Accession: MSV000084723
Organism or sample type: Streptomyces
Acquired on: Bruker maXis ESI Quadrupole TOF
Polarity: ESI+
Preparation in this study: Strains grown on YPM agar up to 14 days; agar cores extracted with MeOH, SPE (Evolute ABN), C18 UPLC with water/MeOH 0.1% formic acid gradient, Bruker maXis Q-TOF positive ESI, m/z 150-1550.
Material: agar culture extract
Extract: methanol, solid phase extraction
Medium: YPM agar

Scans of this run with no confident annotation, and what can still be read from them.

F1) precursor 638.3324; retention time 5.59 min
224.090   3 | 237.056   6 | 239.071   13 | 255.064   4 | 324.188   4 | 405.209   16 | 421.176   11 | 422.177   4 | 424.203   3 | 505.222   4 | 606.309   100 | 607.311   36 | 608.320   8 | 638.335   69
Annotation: Losses from the precursor: CH4O to 606.309. Formula candidates: C36H48NO9+, score 0.12.

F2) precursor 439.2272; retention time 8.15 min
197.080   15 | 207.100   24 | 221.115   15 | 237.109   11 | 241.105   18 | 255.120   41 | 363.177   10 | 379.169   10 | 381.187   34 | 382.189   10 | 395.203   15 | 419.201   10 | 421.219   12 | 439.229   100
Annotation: Losses from the precursor: H2O to 421.219. Formula candidates: C18H35N2O10+, score 0.35.

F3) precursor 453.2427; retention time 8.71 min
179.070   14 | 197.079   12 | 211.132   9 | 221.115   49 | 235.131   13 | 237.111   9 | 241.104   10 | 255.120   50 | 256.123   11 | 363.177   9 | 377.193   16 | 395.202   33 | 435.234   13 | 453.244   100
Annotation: Losses from the precursor: H2O to 435.234.

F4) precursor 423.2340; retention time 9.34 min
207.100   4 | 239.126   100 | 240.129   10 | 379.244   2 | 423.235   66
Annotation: Tentatively Bonactin, CCC(O)CC1CCC(C(C)C(=O)OC(C)CC2CCC(C(C)C(=O)O)O2)O1 (C21H36O7, [M+Na]+).
Possible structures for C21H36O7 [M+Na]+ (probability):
Bonactin, CCC(O)CC1CCC(C(C)C(=O)OC(C)CC2CCC(C(C)C(=O)O)O2)O1 (60%)
homononactyl nonactate, CCC(CC1CCC(C(C)C(=O)O)O1)OC(=O)C(C)C1CCC(CC(C)O)O1 (12%)
Feigrisolide C, CCC(O)CC1CCC(O)C(C)C(=O)OC(C)CC2CCC(O2)C(C)C(=O)O1 (5%)
COC(=O)C(C)C1CCC(CC(C)OC(=O)C(C)C2CCC(CC(C)O)O2)O1 (in silico) (3%)
something else (20%)

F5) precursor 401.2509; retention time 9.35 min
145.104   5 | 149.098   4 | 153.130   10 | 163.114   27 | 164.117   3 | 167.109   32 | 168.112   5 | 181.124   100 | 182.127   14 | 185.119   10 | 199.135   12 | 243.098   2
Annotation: Tentatively Bonactin, CCC(O)CC1CCC(C(C)C(=O)OC(C)CC2CCC(C(C)C(=O)O)O2)O1 (C21H36O7, [M+H]+).
Assigned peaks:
149.098: C10H13O+
153.130: C10H17O+
163.114: C11H15O+
167.109: C10H15O2+
181.124: C11H17O2+
185.119: C10H17O3+
199.135: C11H19O3+
Possible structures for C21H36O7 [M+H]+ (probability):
Bonactin, CCC(O)CC1CCC(C(C)C(=O)OC(C)CC2CCC(C(C)C(=O)O)O2)O1 (60%)
homononactyl nonactate, CCC(CC1CCC(C(C)C(=O)O)O1)OC(=O)C(C)C1CCC(CC(C)O)O1 (11%)
Feigrisolide C, CCC(O)CC1CCC(O)C(C)C(=O)OC(C)CC2CCC(O2)C(C)C(=O)O1 (5%)
something else (24%)

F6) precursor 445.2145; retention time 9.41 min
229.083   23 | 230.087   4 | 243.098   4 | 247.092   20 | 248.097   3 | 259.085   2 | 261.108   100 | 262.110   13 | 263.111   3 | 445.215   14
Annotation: Formula candidates: C24H33N2O4S+, score 0.15.

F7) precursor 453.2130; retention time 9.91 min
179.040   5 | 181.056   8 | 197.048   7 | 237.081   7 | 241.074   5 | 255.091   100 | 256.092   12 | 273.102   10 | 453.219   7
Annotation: Formula candidates: C20H39O7P2+, score 0.16; C24H29N4O5+, score 0.08.

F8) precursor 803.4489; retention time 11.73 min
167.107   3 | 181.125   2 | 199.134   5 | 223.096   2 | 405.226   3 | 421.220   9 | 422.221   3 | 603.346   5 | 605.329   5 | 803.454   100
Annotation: C42H68NaO13+; most likely C42H68O13 as [M+Na]+. No structure assigned.
Assigned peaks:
167.107: C10H15O2+
199.134: C11H19O3+
803.454: C42H68NaO13+ (precursor)
Possible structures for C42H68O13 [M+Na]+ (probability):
CCC1CC2CCC(O2)C(C)C(=O)OC(C)CC2CCC(O2)C(CO)C(=O)OC(CC)CC2CCC(O2)C(C)C(=O)OC(C)CC2CCC(O2)C(C)C(=O)O1 (in silico) (4%)
CCC1CC2CCC(O2)C(C)C(=O)OC(C)CC2CC(O)C(O2)C(C)C(=O)OC(CC)CC2CCC(O2)C(C)C(=O)OC(C)CC2CCC(O2)C(C)C(=O)O1 (in silico) (3%)
CCC1CC2CCC(O2)C(C)C(=O)OC(C)CC2CCC(O2)C(C)C(=O)OC(C(C)O)CC2CCC(O2)C(C)C(=O)OC(C)CC2CCC(O2)C(C)C(=O)O1 (in silico) (3%)
CCC1CC2CCC(O2)C(C)C(=O)OC(CC)CC2CCC(O2)C(C)C(=O)OC(CO)CC2CCC(O2)C(C)C(=O)OC(C)CC2CCC(O2)C(C)C(=O)O1 (in silico) (3%)
CCC1CC2CCC(O2)C(C)C(=O)OC(CC)CC2CCC(O2)C(C)C(=O)OC(C)CC2OC(CC2O)C(C)C(=O)OC(C)CC2CCC(O2)C(C)C(=O)O1 (in silico) (3%)
something else (84%)

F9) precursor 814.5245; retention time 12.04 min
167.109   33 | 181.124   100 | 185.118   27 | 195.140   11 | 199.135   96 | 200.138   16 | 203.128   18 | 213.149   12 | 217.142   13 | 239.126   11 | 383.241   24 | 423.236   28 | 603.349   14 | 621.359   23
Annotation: Ion formula probably C43H76NO13+.
Assigned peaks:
167.109: C10H15O2+
181.124: C11H17O2+
185.118: C10H17O3+
195.140: C12H19O2+
199.135: C11H19O3+
203.128: C10H19O4+
213.149: C12H21O3+
217.142: C11H21O4+
239.126: C13H19O4+

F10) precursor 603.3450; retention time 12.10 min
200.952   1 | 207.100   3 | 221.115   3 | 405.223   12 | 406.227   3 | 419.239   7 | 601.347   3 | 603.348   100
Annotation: Tentatively ADC toxin 1, CCC1CC2CCC(O2)C(C)C(=O)OC(CC)CC2CCC(O2)C(C)C(=O)OC(C)CC2CCC(O2)C(C)C(=O)O1 (C32H52O9, [M+Na]+). Class: Macrolides and analogues.
Assigned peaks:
405.223: C21H34NaO6+
419.239: C22H36NaO6+
603.348: C32H52NaO9+ (precursor)
Possible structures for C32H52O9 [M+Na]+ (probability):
ADC toxin 1, CCC1CC2CCC(O2)C(C)C(=O)OC(CC)CC2CCC(O2)C(C)C(=O)OC(C)CC2CCC(O2)C(C)C(=O)O1 (68%)
something else (32%)

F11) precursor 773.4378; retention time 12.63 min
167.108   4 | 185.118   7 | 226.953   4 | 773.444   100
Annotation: [M+Na]+ of C41H66O12, probably Monactin, CCC1CC2CCC(O2)C(C)C(=O)OC(C)CC2CCC(O2)C(C)C(=O)OC(C)CC2CCC(O2)C(C)C(=O)OC(C)CC2CCC(O2)C(C)C(=O)O1. This ion alone may not settle the call.
Assigned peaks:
167.108: C10H15O2+
185.118: C10H17O3+
773.444: C41H66NaO12+ (precursor)

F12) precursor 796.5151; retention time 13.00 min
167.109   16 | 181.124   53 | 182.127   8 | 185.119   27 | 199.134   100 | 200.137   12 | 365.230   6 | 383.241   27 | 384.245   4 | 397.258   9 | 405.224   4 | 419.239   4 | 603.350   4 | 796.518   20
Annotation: Tentatively CCC1CC2CCC(O2)C(C)C(=O)OC(C)CC2CCC(O2)C(C)C(=O)OC(C(C)C)CC2CCC(O2)C(C)C(=O)OC(C)CC2CCC(O2)C(C)C(=O)O1 or a related isomer (C43H70O12, [M+NH4]+). Class: Macrolides and analogues.
Assigned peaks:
167.109: C10H15O2+
181.124: C11H17O2+
185.119: C10H17O3+
199.134: C11H19O3+
796.518: C43H74NO12+ (precursor)
Possible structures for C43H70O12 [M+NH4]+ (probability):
Trinactin, CCC1CC2CCC(O2)C(C)C(=O)OC(CC)CC2CCC(O2)C(C)C(=O)OC(CC)CC2CCC(O2)C(C)C(=O)OC(C)CC2CCC(O2)C(C)C(=O)O1 (30%)
CCC1CC2CCC(O2)C(C)C(=O)OC(C)CC2CCC(O2)C(C)C(=O)OC(C(C)C)CC2CCC(O2)C(C)C(=O)OC(C)CC2CCC(O2)C(C)C(=O)O1 (30%)
something else (40%)

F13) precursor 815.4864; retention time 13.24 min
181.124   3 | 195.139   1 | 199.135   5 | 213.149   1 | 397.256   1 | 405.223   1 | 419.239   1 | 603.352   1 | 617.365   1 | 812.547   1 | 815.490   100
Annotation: Tentatively CCC1CC2CCC(O2)C(C)C(=O)OC(C)CC2CCC(O2)C(C)C(=O)OC(C(C)C)CC2CCC(O2)C(C)C(=O)OC(CC)CC2CCC(O2)C(C)C(=O)O1 or a related isomer (C44H72O12, [M+Na]+). This ion alone may not settle the call.
Assigned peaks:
181.124: C11H17O2+
195.139: C12H19O2+
199.135: C11H19O3+
815.490: C44H72NaO12+ (precursor)
